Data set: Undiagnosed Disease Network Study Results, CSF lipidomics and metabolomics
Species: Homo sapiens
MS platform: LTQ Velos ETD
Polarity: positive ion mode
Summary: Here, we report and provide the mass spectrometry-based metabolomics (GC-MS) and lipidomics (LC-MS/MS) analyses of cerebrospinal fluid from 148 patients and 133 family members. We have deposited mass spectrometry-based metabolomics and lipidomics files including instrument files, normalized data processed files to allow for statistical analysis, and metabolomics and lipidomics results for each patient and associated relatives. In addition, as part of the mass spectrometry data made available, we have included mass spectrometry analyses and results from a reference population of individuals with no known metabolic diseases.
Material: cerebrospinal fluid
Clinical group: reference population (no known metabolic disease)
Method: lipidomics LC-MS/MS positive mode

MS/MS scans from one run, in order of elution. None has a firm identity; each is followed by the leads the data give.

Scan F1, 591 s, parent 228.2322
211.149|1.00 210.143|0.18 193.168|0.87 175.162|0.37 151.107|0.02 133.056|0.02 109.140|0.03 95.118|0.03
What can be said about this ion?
Tentative composition C14H30NO+. A better scan would help confirm this. Much of the strong signal is not assigned to this ion.

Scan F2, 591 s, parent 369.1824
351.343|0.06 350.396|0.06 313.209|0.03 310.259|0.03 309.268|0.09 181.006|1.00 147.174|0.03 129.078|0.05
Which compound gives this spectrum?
Tentative composition C20H30ClO4+.
Annotated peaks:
m/z 181.006 C9H6ClO2+

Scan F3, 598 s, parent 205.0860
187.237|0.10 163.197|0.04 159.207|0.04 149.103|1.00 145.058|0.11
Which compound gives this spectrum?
Tentative composition C12H13O3+. A better scan would help confirm this. Much of the strong signal is not assigned to this ion.
